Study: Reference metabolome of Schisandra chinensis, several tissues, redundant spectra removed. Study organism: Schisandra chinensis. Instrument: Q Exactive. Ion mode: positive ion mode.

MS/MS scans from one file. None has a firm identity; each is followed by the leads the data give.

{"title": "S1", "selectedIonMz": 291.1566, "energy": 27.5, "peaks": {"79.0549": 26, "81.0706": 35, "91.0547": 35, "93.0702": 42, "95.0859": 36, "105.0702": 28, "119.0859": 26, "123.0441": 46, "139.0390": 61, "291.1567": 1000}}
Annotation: Fragments with one fitting formula: 139.0390 C7H7O3+, 123.0441 C7H7O2+, 119.0859 C9H11+, 105.0702 C8H9+, 95.0859 C7H11+, 93.0702 C7H9+, 91.0547 C7H7+, 79.0549 C6H7+. Possible markers: 91.0547 (benzyl or tropylium). No formula scored well. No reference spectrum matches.

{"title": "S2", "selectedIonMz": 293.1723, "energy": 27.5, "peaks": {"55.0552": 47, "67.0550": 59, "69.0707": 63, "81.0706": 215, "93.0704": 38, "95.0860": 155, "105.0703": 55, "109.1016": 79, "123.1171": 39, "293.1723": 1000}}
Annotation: Tentative composition C15H26NaO4+. The call may need more than this one scan. Confidence 0.68.
Annotated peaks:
  55.0552 C4H7+
  67.0550 C5H7+
  69.0707 C5H9+
  81.0706 C6H9+
  93.0704 C7H9+
  95.0860 C7H11+
  105.0703 C8H9+
  109.1016 C8H13+
  123.1171 C9H15+
  293.1723 C15H26NaO4+ precursor

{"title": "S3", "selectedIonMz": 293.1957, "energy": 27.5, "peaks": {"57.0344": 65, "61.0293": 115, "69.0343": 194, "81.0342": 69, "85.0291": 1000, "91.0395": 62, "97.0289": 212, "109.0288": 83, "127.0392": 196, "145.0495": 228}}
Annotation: [M+H]+ of C14H28O6; a weak lead is Octyl beta-D-glucopyranoside, CCCCCCCCOC1OC(CO)C(O)C(O)C1O or something close to it. Confidence 0.52.
Annotated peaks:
  57.0344 C3H5O+
  61.0293 C2H5O2+
  69.0343 C4H5O+
  81.0342 C5H5O+
  85.0291 C4H5O2+
  91.0395 C3H7O3+
  97.0289 C5H5O2+
  109.0288 C6H5O2+
  127.0392 C6H7O3+
  145.0495 C6H9O4+

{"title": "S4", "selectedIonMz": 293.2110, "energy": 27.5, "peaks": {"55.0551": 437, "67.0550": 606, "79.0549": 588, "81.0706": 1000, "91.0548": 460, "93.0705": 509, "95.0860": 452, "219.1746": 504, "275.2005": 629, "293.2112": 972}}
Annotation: Likely formula C18H28O3 ([M+H]+, ion C18H29O3+). Confidence 0.76.
Annotated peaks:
  55.0551 C4H7+
  67.0550 C5H7+
  79.0549 C6H7+
  81.0706 C6H9+
  91.0548 C7H7+
  93.0705 C7H9+
  95.0860 C7H11+
  219.1746 C15H23O+ loss of C3H6O2
  275.2005 C18H27O2+ loss of H2O
  293.2112 C18H29O3+ precursor

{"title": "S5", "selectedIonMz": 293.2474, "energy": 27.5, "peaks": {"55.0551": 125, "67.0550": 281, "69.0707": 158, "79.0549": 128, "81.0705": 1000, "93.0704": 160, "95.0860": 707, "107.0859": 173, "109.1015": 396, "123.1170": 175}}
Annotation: A weak lead: FA 18:3 methyl ester, C19H32O2, [M+H]+. Confidence 0.58.
Annotated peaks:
  55.0551 C4H7+
  67.0550 C5H7+
  69.0707 C5H9+
  79.0549 C6H7+
  81.0705 C6H9+
  93.0704 C7H9+
  95.0860 C7H11+
  107.0859 C8H11+
  109.1015 C8H13+
  123.1170 C9H15+

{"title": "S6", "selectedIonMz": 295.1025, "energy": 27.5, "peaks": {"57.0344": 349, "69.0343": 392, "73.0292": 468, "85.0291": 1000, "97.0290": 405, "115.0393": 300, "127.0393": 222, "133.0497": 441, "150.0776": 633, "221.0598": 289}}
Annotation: Precursor loses C6H10O5 to 133.0497, C6H12O6 to 115.0393. Fragments with one fitting formula: 150.0776 C6H8N5+, 133.0497 C5H9O4+, 127.0393 C6H7O3+, 115.0393 C5H7O3+, 97.0290 C5H5O2+. No formula scored well. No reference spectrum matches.

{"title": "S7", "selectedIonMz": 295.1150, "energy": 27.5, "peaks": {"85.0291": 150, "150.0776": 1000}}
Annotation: Likely formula C11H14N6O4 ([M+H]+, ion C11H15N6O4+). Likely class: Purine nucleosides. Confidence 0.88.
Annotated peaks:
  85.0291 C4H5O2+
  150.0776 C6H8N5+
Structure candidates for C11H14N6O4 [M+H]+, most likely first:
  CNc1ncnc2c1ncn2C1OC(C(N)=O)C(O)C1O 27%
  CNc1ncnc2c1ncn2C1OC(CN=O)C(O)C1O (in silico) 3%
  something else 70%

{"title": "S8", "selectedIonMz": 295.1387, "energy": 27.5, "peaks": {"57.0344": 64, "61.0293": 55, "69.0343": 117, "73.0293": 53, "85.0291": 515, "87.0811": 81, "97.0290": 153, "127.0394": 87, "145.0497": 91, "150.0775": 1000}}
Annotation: Likely formula C12H22O8 ([M+H]+, ion C12H23O8+). Some main peaks are unassigned, so the spectrum may be mixed.

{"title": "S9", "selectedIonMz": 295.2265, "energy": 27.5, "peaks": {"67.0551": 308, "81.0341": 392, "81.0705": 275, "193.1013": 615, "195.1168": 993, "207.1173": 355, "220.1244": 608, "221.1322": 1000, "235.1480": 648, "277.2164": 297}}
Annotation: Tentative composition C18H31O3+.

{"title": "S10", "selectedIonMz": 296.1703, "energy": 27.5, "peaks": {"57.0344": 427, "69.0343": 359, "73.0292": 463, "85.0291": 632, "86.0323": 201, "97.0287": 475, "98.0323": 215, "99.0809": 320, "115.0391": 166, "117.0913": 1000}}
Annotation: Tentative composition C12H26NO7+. Confidence 0.77.
Annotated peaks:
  57.0344 C3H5O+
  69.0343 C4H5O+
  73.0292 C3H5O2+
  85.0291 C4H5O2+
  97.0287 C5H5O2+
  99.0809 C6H11O+
  115.0391 C5H7O3+
  117.0913 C6H13O2+

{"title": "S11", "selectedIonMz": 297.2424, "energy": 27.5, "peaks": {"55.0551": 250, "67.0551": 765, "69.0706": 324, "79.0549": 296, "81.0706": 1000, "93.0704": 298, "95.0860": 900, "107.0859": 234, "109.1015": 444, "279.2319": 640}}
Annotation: A weak lead: FA 18:1;O2, C18H34O4, [M+H-H2O]+. Confidence 0.55.
Annotated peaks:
  55.0551 C4H7+
  67.0551 C5H7+
  69.0706 C5H9+
  79.0549 C6H7+
  81.0706 C6H9+
  93.0704 C7H9+
  95.0860 C7H11+
  107.0859 C8H11+
  109.1015 C8H13+
  279.2319 C18H31O2+ loss of H2O

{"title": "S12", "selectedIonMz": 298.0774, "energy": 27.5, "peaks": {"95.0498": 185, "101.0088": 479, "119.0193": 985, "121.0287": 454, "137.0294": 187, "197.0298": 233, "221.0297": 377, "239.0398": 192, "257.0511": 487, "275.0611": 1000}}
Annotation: Fragments with one fitting formula: 95.0498 C6H7O+. No formula scored well. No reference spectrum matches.

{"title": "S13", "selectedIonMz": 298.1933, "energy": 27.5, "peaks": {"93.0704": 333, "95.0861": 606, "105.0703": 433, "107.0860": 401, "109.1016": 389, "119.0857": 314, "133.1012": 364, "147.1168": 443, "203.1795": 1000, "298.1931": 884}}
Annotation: Fragments with one fitting formula: 147.1168 C11H15+, 133.1012 C10H13+, 119.0857 C9H11+, 109.1016 C8H13+, 107.0860 C8H11+, 105.0703 C8H9+, 95.0861 C7H11+, 93.0704 C7H9+. Candidate ion formulas, none certain: C17H29ClNO+, score 0.09. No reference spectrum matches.

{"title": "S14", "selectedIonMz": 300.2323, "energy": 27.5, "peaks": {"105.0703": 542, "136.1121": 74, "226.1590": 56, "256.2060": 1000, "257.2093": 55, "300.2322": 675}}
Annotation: Tentative composition C20H30NO+. Confidence 0.73.
Annotated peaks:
  105.0703 C8H9+
  136.1121 C9H14N+
  226.1590 C16H20N+ loss of C4H10O
  256.2060 C18H26N+ loss of C2H4O
  300.2322 C20H30NO+ precursor

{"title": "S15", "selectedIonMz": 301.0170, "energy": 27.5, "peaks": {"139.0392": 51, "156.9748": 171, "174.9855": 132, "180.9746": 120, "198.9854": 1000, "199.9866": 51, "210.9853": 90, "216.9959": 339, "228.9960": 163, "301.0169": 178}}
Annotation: Candidate ion formulas, none certain: C9H10NaO10+, score 0.11. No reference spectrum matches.

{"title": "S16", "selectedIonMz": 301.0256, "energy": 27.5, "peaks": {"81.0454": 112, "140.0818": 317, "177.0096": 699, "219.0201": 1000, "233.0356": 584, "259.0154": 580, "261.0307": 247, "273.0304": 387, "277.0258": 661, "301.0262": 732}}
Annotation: Precursor loses CO to 273.0304, C2H2O to 259.0154. Candidate ion formulas, none certain: C11H11Cl2N4O2+, score 0.64; C7H14N2O7PS+, score 0.19; C12H10N2NaO4S+, score 0.15. Top candidate: [M+H]+ of C11H10Cl2N4O2. Assuming C11H11Cl2N4O2+: peaks explained: 273.0304 C10H11Cl2N4O+, 259.0154 C9H9Cl2N4O+, 219.0201 C7H9Cl2N4+, 140.0818 C6H10N3O+, 81.0454 C4H5N2+. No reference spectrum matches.

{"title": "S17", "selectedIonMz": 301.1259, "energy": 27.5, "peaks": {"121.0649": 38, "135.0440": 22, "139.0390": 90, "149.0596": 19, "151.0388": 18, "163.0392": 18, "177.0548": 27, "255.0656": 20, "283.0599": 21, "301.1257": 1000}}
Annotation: Fragments with one fitting formula: 121.0649 C8H9O+. Candidate ion formulas, none certain: C12H22NaO7+, score 0.21. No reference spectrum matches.

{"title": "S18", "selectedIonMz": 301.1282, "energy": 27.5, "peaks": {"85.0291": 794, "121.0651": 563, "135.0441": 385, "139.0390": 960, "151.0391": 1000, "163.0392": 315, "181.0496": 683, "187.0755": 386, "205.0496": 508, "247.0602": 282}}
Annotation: [M+H]+ of C14H20O7; a weak lead is Salidroside, OCC1OC(OCCc2ccc(O)cc2)C(O)C(O)C1O or something close to it. Confidence 0.69.
Annotated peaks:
  85.0291 C4H5O2+
  121.0651 C8H9O+
  135.0441 C8H7O2+
  139.0390 C7H7O3+
  151.0391 C8H7O3+
  163.0392 C9H7O3+
  181.0496 C9H9O4+
  187.0755 C12H11O2+
  205.0496 C11H9O4+ loss of C3H12O3
Structure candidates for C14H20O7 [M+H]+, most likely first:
  Salidroside, OCC1OC(OCCc2ccc(O)cc2)C(O)C(O)C1O 14%
  something else 86%

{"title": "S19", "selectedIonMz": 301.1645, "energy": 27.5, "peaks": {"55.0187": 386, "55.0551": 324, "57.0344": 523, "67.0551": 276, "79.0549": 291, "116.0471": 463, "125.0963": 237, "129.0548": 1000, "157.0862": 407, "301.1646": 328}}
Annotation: Likely formula C15H24O6 ([M+H]+, ion C15H25O6+). Confidence 0.83.
Annotated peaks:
  55.0187 C3H3O+
  55.0551 C4H7+
  57.0344 C3H5O+
  67.0551 C5H7+
  79.0549 C6H7+
  125.0963 C8H13O+
  129.0548 C6H9O3+
  157.0862 C8H13O3+
  301.1646 C15H25O6+ precursor
Structure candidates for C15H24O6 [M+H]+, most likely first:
  bis(oxiran-2-ylmethyl) nonanedioate, O=C(CCCCCCCC(=O)OCC1CO1)OCC1CO1 49%
  2-[[2,3-bis(oxiran-2-ylmethoxy)cyclohexyl]oxymethyl]oxirane, C1CC(OCC2CO2)C(OCC2CO2)C(OCC2CO2)C1 5%
  something else 46%

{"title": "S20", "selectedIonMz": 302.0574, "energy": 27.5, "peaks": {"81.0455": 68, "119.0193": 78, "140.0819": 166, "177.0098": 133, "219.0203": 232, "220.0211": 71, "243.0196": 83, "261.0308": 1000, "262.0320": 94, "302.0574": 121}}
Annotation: Fragments with one fitting formula: 140.0819 C6H10N3O+. No formula scored well. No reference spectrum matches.

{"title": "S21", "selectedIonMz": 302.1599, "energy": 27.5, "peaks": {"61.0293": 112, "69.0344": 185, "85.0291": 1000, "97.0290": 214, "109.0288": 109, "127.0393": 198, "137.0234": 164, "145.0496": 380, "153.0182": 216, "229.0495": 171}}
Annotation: Likely Phenylethyl 2-Glucoside, OCC1OC(OCCc2ccccc2)C(O)C(O)C1O or a close isomer (C14H20O6, [M+NH4]+). Confidence 0.87.
Annotated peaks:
  61.0293 C2H5O2+
  69.0344 C4H5O+
  85.0291 C4H5O2+
  97.0290 C5H5O2+
  109.0288 C6H5O2+
  127.0393 C6H7O3+
  137.0234 C7H5O3+
  145.0496 C6H9O4+
  153.0182 C7H5O4+
Structure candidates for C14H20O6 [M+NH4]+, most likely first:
  Phenylethyl 2-Glucoside, OCC1OC(OCCc2ccccc2)C(O)C(O)C1O 87%
  something else 13%

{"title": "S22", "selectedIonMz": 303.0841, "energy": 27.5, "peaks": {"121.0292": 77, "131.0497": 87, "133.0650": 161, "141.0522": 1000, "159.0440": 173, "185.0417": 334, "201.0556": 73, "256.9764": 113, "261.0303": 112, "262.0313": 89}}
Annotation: Tentative composition C14H16NaO6+. Confidence 0.81.
Annotated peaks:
  121.0292 C7H5O2+
  131.0497 C9H7O+
  133.0650 C9H9O+
  141.0522 C5H10NaO3+
  159.0440 C10H7O2+
  185.0417 C6H10NaO5+
  201.0556 C12H9O3+

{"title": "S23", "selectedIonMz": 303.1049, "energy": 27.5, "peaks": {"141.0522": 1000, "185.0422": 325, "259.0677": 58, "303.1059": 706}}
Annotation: Precursor loses C6H10O5 to 141.0522. No formula scored well. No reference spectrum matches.

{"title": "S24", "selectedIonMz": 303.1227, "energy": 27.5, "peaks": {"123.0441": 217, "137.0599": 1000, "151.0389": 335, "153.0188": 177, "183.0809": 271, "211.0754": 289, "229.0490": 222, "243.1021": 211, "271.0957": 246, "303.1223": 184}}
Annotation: Tentative composition C17H19O5+. The call may need more than this one scan. Confidence 0.58.
Annotated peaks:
  123.0441 C7H7O2+
  137.0599 C8H9O2+
  151.0389 C8H7O3+
  153.0188 C7H5O4+
  183.0809 C13H11O+
  211.0754 C14H11O2+ loss of C3H8O3
  229.0490 C13H9O4+ loss of C4H10O
  243.1021 C15H15O3+ loss of C2H4O2
  303.1223 C17H19O5+ precursor

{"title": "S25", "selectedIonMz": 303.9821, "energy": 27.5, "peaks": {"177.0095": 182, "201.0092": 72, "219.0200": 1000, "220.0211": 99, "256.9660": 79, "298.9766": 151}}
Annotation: Likely metal adduct ion. Confidence 0.52.

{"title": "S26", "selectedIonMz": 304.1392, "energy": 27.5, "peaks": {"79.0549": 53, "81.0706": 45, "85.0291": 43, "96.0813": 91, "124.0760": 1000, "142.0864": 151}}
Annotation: Likely formula C13H21NO7 ([M+H]+, ion C13H22NO7+). Confidence 0.76.
Annotated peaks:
  79.0549 C6H7+
  81.0706 C6H9+
  85.0291 C4H5O2+
  96.0813 C6H10N+
  124.0760 C7H10NO+
  142.0864 C7H12NO2+

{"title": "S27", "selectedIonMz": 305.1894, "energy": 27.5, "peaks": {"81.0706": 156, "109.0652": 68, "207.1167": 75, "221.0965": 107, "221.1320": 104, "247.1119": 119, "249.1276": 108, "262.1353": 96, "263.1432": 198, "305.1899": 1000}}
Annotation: Tentative composition C22H25O+. Confidence 0.79.
Annotated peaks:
  81.0706 C6H9+
  109.0652 C7H9O+
  207.1167 C16H15+ loss of C6H10O
  221.0965 C16H13O+ loss of C6H12
  221.1320 C17H17+ loss of C5H8O
  247.1119 C18H15O+ loss of C4H10
  249.1276 C18H17O+ loss of C4H8
  262.1353 C19H18O+•
  263.1432 C19H19O+ loss of C3H6
  305.1899 C22H25O+ precursor

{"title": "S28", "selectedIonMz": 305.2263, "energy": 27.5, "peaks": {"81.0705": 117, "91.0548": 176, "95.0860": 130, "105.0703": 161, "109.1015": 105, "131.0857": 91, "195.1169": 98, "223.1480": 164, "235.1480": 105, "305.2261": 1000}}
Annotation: Tentative composition C23H29+. Confidence 0.87.
Annotated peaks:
  81.0705 C6H9+
  91.0548 C7H7+
  95.0860 C7H11+
  105.0703 C8H9+
  109.1015 C8H13+
  131.0857 C10H11+
  195.1169 C15H15+
  223.1480 C17H19+ loss of C6H10
  235.1480 C18H19+ loss of C5H10
  305.2261 C23H29+ precursor

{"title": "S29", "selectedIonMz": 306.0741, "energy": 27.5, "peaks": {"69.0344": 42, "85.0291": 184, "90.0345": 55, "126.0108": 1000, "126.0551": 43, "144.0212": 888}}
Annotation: [M+H]+ of C12H16ClNO6; a weak lead is OCC1OC(OCc2ccc(Cl)nc2)C(O)C(O)C1O or something close to it. Confidence 0.51.
Annotated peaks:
  69.0344 C4H5O+
  85.0291 C4H5O2+
  90.0345 C6H4N+
  126.0108 C6H5ClN+
  126.0551 C6H8NO2+
  144.0212 C6H7ClNO+
Structure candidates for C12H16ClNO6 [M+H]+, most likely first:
  OCC1OC(OCc2ccc(Cl)nc2)C(O)C(O)C1O 39%
  something else 61%

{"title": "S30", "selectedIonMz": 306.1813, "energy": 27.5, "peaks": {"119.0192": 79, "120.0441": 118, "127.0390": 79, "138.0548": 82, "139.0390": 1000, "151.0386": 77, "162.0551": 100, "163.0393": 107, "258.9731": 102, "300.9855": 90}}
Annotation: Tentative composition C16H24N3O3+. Confidence 0.62.
Annotated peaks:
  120.0441 C7H6NO+
  127.0390 C6H7O3+
  138.0548 C7H8NO2+
  139.0390 C7H7O3+
  151.0386 C8H7O3+
  162.0551 C9H8NO2+
  163.0393 C9H7O3+
